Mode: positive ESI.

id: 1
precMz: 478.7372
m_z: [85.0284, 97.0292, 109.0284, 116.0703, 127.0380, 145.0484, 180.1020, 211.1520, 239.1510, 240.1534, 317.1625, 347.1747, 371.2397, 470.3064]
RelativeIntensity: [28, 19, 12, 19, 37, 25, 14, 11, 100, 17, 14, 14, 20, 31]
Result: By mass alone: 116.0703 C5H10NO2+, 109.0284 C6H5O2+, 85.0284 C4H5O2+. No formula scored well. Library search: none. Eluted at 190 s.

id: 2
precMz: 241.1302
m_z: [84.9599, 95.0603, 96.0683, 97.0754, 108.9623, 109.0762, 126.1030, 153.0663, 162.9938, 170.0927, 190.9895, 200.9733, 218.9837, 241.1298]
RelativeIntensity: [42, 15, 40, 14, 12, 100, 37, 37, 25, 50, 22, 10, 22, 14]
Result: By mass alone: 170.0927 C7H12N3O2+, 153.0663 C7H9N2O2+, 126.1030 C6H12N3+, 109.0762 C6H9N2+, 95.0603 C5H7N2+. No formula scored well. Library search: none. Eluted at 28 s.

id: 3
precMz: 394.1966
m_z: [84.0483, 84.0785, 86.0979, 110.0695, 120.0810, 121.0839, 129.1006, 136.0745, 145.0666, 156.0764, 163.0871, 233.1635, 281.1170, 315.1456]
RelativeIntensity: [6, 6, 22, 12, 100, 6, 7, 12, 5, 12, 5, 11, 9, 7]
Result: Likely formula C19H27N3O6 ([M+H]+, ion C19H28N3O6+). This scan alone may not settle the call. Eluted at 204 s.
Fragment ions: 120.0810: C8H10N+; 156.0764: C6H10N3O2+; 163.0871: C9H11N2O+; 281.1170: C18H17O3+
Candidates for C19H27N3O6 [M+H]+, with the chance of each: Phe-Val-Glu, CC(C)C(NC(=O)C(N)Cc1ccccc1)C(=O)NC(CCC(=O)O)C(=O)O (8%); Phe-Glu-Val, CC(C)C(NC(=O)C(CCC(=O)O)NC(=O)C(N)Cc1ccccc1)C(=O)O (5%); other (87%)

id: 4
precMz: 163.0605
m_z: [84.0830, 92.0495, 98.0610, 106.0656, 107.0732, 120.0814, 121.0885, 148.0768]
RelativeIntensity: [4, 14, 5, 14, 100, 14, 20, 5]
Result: By mass alone: 92.0495 C6H6N+. No formula scored well. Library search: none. Eluted at 32 s.

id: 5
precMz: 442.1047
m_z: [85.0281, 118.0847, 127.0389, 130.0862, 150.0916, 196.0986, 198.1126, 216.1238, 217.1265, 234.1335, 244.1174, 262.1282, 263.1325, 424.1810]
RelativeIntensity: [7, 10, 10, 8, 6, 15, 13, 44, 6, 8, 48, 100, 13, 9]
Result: By mass alone: 150.0916 C9H12NO+, 130.0862 C6H12NO2+, 127.0389 C6H7O3+, 85.0281 C4H5O2+. No formula scored well. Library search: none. Eluted at 43 s.

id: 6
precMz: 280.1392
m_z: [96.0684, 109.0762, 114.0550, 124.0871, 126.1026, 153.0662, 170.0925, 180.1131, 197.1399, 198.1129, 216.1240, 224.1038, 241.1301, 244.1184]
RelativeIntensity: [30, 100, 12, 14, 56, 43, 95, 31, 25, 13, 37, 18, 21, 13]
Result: Ion formula C11H22NO7+; adduct and structure open. This scan alone may not settle the call. Eluted at 43 s.

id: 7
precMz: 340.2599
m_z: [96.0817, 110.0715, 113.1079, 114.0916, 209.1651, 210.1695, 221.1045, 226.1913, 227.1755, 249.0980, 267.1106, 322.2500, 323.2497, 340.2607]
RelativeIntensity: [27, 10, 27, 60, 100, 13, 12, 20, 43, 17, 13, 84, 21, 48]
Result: Likely O=C1CCCCCNC(=O)CCCCCNC(=O)CCCCCN1 (C18H33N3O3, [M+H]+). Likely class: Lactams. Eluted at 221 s.
Fragment ions: 96.0817: C6H10N+; 110.0715: C5H8N3+; 113.1079: C6H13N2+; 114.0916: C6H12NO+; 209.1651: C12H21N2O+; 226.1913: C12H24N3O+; 227.1755: C12H23N2O2+; 322.2500: C18H32N3O2+ (loss of H2O); 340.2607: C18H34N3O3+ (precursor)
Candidates for C18H33N3O3 [M+H]+, with the chance of each: O=C1CCCCCNC(=O)CCCCCNC(=O)CCCCCN1 (73%); other (27%)

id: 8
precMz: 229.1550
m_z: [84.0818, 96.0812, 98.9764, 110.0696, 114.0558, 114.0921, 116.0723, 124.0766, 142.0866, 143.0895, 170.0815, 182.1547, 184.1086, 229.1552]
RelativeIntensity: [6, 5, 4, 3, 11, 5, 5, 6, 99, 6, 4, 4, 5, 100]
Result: [M]+ of C11H21N2O3; best candidate, uncertain: Tmap, CC(C(=O)N1CCCC1C(=O)[O-])[N+](C)(C)C. Eluted at 44 s.
Fragment ions: 84.0818: C5H10N+; 96.0812: C6H10N+; 114.0558: C5H8NO2+; 114.0921: C6H12NO+; 124.0766: C7H10NO+; 142.0866: C7H12NO2+ (loss of C4H9NO); 229.1552: C11H21N2O3+ (precursor)
Candidates, with the chance of each: Tmap, CC(C(=O)N1CCCC1C(=O)[O-])[N+](C)(C)C as [M]+ (66%); C[N+](C)(C)CCC(=O)N1CCCC1C(=O)O as [M]+ (in silico) (3%); other (31%)

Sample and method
Source: Kyphosus
Acquired on: maXis
Study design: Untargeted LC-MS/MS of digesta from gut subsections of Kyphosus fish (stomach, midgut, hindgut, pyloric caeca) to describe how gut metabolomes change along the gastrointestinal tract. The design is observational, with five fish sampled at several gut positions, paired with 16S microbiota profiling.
Sample: method: polar C18, ESI positive, DDA, maXis HD; material: gut digesta; gut section: hindgut 1; extract: 50% MeOH/H2O
Study: Fishgut Samples from Kona June 2019
MassIVE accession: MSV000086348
